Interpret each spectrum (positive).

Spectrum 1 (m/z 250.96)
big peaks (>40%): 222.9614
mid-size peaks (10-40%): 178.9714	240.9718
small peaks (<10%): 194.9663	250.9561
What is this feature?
Reads as inorganic or metal-containing ion. Confidence 0.80. Elutes at 5.5 min.

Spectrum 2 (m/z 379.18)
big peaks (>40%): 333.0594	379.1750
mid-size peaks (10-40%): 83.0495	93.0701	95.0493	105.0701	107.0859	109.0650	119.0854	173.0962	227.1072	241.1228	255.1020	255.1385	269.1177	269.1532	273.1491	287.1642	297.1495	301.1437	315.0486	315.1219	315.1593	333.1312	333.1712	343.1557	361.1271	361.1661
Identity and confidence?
Low-mass fragments fit 119.0854 C9H11+, 109.0650 C7H9O+, 107.0859 C8H11+, 105.0701 C8H9+, 95.0493 C6H7O+, 93.0701 C7H9+, 83.0495 C5H7O+. Elutes at 5.5 min.

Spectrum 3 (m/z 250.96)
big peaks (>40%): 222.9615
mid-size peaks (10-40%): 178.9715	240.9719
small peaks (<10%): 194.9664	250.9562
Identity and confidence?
Reads as inorganic or metal-containing ion. Confidence 0.80. Elutes at 5.1 min.

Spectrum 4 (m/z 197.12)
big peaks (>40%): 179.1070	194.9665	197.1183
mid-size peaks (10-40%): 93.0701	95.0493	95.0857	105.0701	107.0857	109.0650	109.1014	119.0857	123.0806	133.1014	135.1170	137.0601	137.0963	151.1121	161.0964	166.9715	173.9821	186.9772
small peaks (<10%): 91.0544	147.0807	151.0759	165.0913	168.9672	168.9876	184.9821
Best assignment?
Unassigned. Elutes at 5.2 min.

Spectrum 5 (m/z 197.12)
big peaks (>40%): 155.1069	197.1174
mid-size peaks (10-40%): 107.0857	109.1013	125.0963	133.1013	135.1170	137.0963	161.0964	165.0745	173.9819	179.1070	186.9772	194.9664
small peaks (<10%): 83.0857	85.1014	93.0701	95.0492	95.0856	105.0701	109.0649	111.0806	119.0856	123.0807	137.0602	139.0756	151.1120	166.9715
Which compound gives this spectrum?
Unknown. Elutes at 5.3 min.

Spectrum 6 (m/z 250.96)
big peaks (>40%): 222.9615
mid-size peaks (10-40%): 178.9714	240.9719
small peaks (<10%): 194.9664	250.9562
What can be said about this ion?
Reads as inorganic or metal-containing ion. Confidence 0.80. Elutes at 5.2 min.

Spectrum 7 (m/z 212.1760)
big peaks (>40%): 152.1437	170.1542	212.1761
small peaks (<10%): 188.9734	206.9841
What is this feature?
Low-mass fragments fit 170.1542 C10H20NO+, 152.1437 C10H18N+. Elutes at 5.5 min.

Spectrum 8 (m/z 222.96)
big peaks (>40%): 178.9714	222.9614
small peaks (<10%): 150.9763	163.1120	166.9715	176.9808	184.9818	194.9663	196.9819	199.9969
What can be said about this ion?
Reads as inorganic or metal-containing ion. Confidence 0.80. Elutes at 5.3 min.

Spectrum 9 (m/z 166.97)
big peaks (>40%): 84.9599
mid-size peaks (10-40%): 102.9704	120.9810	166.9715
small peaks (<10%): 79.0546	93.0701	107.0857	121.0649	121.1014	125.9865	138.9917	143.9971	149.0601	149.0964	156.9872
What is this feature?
Reads as inorganic or metal-containing ion. Confidence 0.80. Elutes at 5.1 min.

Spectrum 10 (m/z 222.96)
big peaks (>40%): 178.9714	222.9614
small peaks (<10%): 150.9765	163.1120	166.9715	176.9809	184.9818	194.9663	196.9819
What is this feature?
Reads as inorganic or metal-containing ion. Confidence 0.80. Elutes at 5.0 min.

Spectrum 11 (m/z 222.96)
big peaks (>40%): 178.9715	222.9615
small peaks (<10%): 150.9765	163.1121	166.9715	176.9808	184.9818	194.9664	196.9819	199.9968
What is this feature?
Reads as inorganic or metal-containing ion. Confidence 0.80. Elutes at 5.1 min.

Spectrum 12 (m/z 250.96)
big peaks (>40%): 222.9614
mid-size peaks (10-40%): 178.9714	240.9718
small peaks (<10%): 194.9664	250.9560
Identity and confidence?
Reads as inorganic or metal-containing ion. Confidence 0.80. Elutes at 5.4 min.

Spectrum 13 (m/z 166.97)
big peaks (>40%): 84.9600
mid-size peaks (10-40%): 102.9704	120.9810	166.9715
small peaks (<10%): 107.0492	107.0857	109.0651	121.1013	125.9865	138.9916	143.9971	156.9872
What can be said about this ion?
Reads as inorganic or metal-containing ion. Confidence 0.80. Elutes at 5.4 min.

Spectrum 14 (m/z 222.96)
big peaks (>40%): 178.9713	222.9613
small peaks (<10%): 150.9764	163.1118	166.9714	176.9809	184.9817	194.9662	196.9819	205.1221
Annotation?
Reads as inorganic or metal-containing ion. Confidence 0.80. Elutes at 5.4 min.

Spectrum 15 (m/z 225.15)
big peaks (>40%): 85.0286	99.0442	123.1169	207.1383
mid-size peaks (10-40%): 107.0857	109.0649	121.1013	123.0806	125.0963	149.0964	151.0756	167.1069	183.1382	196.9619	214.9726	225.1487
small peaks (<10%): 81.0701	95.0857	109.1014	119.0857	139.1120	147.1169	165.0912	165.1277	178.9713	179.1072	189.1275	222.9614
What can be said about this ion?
Low-mass fragments fit 165.1277 C11H17O+, 149.0964 C10H13O+, 147.1169 C11H15+, 139.1120 C9H15O+, 125.0963 C8H13O+, 123.1169 C9H15+, 123.0806 C8H11O+, 121.1013 C9H13+, 109.0649 C7H9O+, 107.0857 C8H11+, 99.0442 C5H7O2+, 95.0857 C7H11+, 85.0286 C4H5O2+, 81.0701 C6H9+. Elutes at 5.2 min.

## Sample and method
Source given for the study: Pseudonitzschia
Mass spectrometer: Q-Exactive
Preparation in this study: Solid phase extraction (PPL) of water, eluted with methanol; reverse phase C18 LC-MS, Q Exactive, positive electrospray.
Setting: coastal seawater site
Extract: unfiltered
Material: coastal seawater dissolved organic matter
Dataset: Pseudonitzschia Metabolomes
Accession: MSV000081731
